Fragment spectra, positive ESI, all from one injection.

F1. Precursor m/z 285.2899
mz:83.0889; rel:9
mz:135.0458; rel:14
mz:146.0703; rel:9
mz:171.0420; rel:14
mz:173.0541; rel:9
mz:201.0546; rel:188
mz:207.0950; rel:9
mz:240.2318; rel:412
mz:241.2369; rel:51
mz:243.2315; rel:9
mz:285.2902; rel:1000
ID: Tentative composition C17H37N2O+. This scan alone may not settle the call. RT 298 s.
Assigned peaks: 240.2318 C15H30NO+; 285.2902 precursor
Chance of each structure for C17H36N2O [M+H]+: N-[3-(Dimethylamino)propyl]dodecanamide, CCCCCCCCCCCC(=O)NCCCN(C)C: 13%; N-[2-(dimethylamino)ethyl]tridecanamide, CCCCCCCCCCCCC(=O)NCCN(C)C: 10%; N-[3-(ethylamino)propyl]dodecanamide, CCCCCCCCCCCC(=O)NCCCNCC: 4%; none of these: 73%

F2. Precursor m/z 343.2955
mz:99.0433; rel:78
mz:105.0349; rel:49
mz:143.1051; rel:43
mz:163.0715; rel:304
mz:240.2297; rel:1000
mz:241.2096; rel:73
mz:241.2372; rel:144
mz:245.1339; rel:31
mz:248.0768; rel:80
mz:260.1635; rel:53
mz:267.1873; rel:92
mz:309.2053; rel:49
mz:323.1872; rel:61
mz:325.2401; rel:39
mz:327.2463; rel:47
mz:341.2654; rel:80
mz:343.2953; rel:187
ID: Tentative composition C19H39N2O3+. This scan alone may not settle the call. Some main peaks are unassigned, so the spectrum may be mixed. RT 302 s.

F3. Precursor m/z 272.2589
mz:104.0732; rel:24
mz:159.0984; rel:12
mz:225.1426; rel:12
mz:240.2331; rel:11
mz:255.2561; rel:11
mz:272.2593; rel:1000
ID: Tentative composition C16H34NO2+. RT 295 s.

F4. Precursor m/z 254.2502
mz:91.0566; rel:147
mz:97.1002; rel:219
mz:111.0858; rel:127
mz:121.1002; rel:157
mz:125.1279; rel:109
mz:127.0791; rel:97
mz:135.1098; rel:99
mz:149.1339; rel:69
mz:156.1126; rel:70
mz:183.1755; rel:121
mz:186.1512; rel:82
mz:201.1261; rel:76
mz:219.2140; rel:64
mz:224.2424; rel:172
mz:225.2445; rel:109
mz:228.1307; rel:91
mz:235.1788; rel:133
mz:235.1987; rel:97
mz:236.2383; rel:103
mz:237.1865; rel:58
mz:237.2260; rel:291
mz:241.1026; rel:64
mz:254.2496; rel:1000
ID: Mass differences fit H2O + NH3 to 219.2140. RT 307 s.

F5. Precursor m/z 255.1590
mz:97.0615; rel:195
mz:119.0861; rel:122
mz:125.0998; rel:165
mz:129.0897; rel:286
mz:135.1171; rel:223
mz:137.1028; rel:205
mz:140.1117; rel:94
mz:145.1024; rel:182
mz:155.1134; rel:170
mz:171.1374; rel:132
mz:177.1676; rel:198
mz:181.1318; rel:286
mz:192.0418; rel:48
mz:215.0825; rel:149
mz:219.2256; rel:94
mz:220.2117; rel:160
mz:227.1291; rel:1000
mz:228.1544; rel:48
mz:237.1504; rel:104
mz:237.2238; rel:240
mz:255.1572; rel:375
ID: Tentative composition C14H23O4+. This scan alone may not settle the call. RT 298 s.
Assigned peaks: 119.0861 C9H11+; 129.0897 C7H13O2+; 135.1171 C10H15+; 145.1024 C11H13+; 171.1374 C10H19O2+; 227.1291 C12H19O4+; 255.1572 precursor

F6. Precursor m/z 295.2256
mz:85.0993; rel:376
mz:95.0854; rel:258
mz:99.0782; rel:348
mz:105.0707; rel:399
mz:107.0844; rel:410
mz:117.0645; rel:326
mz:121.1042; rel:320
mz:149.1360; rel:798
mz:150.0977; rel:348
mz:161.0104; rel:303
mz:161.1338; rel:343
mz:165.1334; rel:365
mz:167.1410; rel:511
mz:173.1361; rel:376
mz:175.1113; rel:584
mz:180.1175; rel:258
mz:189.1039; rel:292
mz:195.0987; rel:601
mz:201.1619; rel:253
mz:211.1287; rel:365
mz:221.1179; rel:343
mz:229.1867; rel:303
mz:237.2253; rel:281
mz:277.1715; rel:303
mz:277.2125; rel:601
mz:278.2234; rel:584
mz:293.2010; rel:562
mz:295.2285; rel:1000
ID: Tentative composition C18H31O3+. Some main peaks are unassigned, so the spectrum may be mixed. RT 308 s.

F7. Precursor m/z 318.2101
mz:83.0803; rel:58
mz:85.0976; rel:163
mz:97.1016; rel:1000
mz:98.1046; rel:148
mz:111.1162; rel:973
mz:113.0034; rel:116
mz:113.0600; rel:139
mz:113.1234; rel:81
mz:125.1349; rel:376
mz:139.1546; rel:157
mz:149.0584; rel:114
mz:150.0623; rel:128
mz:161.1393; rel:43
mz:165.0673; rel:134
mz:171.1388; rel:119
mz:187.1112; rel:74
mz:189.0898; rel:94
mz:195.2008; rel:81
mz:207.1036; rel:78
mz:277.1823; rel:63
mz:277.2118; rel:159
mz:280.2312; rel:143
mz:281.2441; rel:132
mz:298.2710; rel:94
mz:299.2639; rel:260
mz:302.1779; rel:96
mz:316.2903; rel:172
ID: Tentative composition C16H32NO3S+. RT 309 s.
Assigned peaks: 97.1016 C7H13+; 111.1162 C8H15+; 113.0600 C6H9O2+; 149.0584 C9H9O2+; 171.1388 C10H19O2+; 207.1036 C9H19O3S+; 277.1823 C14H29O3S+; 302.1779 C15H28NO3S+

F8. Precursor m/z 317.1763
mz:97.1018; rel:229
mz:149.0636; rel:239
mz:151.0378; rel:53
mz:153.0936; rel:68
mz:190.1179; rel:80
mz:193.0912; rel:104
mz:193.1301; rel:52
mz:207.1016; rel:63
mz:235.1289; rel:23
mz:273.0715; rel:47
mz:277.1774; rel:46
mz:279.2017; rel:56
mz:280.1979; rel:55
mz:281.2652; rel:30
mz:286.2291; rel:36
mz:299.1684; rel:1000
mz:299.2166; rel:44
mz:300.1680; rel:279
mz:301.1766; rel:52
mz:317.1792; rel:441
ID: Tentative composition C19H25O4+. This scan alone may not settle the call. RT 285 s.

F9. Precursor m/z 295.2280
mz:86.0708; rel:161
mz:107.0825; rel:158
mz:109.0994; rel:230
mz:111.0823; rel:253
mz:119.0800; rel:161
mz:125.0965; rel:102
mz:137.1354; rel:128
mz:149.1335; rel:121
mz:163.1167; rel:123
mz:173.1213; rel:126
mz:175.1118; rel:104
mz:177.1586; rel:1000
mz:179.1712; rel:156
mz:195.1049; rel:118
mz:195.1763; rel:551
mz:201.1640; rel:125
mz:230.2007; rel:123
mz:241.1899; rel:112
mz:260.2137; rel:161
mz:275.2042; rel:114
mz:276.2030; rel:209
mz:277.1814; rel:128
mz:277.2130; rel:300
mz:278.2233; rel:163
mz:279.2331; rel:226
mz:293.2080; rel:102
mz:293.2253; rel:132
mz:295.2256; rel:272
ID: Ion formula C18H31O3+; adduct and structure open. This scan alone may not settle the call. Some main peaks are unassigned, so the spectrum may be mixed. RT 293 s.

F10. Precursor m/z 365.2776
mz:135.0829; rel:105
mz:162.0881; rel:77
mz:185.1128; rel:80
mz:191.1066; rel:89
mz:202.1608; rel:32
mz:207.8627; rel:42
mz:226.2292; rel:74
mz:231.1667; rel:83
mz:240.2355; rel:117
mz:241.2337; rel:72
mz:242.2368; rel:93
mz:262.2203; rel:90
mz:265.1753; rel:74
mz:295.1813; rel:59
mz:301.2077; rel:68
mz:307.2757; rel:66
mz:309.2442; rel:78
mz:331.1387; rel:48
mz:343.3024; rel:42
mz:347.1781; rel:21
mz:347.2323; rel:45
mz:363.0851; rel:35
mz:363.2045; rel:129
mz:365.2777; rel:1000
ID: Tentative composition C19H38N2NaO3+. RT 282 s.

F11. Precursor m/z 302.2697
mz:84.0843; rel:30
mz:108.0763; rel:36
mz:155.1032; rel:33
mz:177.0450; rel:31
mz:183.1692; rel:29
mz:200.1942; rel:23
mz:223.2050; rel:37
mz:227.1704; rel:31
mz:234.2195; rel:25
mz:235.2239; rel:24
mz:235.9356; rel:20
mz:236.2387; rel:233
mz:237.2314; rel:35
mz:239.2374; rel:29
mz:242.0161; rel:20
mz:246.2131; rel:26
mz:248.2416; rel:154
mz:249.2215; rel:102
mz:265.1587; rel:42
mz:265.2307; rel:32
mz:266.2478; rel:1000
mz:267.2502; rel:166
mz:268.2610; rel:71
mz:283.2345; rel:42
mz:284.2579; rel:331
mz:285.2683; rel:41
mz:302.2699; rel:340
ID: Tentatively the lipid SPB 17:1;O3 (C17H35NO3, [M+H]+). RT 285 s.
Assigned peaks: 236.2387 C16H30N+; 249.2215 C17H29O+; 266.2478 C17H32NO+; 284.2579 C17H34NO2+; 302.2699 precursor

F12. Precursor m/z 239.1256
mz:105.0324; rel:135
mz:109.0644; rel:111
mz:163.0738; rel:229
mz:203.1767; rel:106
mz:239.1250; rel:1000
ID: Tentative composition C11H20NaO4+. This scan alone may not settle the call. RT 292 s.
Assigned peaks: 105.0324 C7H5O+; 109.0644 C7H9O+; 163.0738 C8H12NaO2+; 239.1250 precursor

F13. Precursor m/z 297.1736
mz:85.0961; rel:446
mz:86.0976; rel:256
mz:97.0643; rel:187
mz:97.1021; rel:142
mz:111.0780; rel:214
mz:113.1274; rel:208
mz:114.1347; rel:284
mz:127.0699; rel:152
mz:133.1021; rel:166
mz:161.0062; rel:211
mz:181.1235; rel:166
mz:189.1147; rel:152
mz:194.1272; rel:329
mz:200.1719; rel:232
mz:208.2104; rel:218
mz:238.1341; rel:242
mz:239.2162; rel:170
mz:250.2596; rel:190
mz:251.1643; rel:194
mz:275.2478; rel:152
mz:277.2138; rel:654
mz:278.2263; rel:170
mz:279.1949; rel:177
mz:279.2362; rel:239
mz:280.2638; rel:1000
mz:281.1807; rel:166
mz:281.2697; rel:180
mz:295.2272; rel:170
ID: Small ions: 133.1021 C10H13+, 97.1021 C7H13+, 86.0976 C5H12N+. Commonly read as 86.0976 (leucine or isoleucine immonium), though other structures fit. RT 304 s.

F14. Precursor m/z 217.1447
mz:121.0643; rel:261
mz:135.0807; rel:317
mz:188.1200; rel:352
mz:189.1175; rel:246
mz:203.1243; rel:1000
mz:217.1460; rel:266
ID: Tentative composition C11H21O4+. This scan alone may not settle the call. RT 295 s.

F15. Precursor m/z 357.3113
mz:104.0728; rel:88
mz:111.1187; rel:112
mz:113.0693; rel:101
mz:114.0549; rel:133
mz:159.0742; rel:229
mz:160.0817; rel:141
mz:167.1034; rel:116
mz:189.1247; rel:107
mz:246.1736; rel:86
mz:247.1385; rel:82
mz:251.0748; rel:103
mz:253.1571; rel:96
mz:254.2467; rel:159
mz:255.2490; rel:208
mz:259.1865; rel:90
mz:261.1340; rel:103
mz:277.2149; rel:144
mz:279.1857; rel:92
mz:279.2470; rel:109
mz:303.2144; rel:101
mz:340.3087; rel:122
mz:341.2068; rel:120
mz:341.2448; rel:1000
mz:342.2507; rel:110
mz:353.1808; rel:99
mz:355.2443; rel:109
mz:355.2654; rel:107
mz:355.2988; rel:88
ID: Tentative composition C20H41N2O3+. This scan alone may not settle the call. Some main peaks are unassigned, so the spectrum may be mixed. RT 295 s.

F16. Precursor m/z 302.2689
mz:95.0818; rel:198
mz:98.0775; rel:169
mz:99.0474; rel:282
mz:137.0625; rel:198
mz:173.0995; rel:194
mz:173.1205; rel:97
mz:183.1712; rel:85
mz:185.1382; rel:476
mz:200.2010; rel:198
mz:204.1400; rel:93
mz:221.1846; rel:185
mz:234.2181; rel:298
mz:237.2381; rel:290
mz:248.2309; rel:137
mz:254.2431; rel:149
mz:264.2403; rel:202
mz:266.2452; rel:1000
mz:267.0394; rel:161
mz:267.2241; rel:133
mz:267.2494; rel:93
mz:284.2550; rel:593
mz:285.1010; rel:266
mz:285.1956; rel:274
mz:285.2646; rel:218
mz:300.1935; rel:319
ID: Tentative composition C17H36NO3+. Some main peaks are unassigned, so the spectrum may be mixed. RT 288 s.

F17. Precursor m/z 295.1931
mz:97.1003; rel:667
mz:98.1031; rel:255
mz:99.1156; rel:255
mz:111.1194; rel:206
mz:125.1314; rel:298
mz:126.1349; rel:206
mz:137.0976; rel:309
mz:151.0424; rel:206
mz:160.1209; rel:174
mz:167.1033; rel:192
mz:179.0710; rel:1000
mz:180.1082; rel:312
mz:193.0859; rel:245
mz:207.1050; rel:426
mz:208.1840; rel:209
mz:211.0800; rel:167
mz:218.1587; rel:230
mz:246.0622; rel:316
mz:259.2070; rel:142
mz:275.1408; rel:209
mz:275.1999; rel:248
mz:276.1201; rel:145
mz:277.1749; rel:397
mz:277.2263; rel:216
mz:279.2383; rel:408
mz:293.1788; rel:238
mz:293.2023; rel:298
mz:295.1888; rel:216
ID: Tentative composition C14H31O4S+. This scan alone may not settle the call. Some main peaks are unassigned, so the spectrum may be mixed. RT 288 s.

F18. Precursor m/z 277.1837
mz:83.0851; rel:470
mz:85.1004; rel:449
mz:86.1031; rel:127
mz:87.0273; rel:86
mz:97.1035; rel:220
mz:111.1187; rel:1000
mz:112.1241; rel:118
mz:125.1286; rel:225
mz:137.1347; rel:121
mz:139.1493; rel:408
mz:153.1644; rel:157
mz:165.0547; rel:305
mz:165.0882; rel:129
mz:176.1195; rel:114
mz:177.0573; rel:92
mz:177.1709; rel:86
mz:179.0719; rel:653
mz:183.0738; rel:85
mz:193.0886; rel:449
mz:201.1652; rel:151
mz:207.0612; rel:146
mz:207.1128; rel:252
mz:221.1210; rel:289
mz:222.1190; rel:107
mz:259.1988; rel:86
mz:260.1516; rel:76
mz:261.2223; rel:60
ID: Tentative composition C14H29O3S+. This scan alone may not settle the call. Some main peaks are unassigned, so the spectrum may be mixed. RT 286 s.

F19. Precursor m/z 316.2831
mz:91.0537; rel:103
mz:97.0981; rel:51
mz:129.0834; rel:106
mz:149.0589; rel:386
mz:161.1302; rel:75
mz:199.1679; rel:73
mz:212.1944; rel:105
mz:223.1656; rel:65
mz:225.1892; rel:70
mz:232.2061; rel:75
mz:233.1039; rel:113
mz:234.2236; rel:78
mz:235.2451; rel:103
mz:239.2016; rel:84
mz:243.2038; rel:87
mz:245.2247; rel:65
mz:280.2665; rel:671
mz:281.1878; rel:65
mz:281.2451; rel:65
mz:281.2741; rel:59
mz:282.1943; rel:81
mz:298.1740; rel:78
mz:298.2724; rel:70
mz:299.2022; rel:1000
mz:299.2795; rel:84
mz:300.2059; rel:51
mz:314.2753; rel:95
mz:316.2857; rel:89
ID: Tentative composition C18H38NO3+. Some main peaks are unassigned, so the spectrum may be mixed. RT 305 s.

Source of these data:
Species: Homo sapiens
Acquired on: maXis
Preparation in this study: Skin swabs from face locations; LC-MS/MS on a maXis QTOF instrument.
Sample metadata: material: facial skin swab; time: day 14, 24 hours after use; treatment: Colgate facial cleanser
Study: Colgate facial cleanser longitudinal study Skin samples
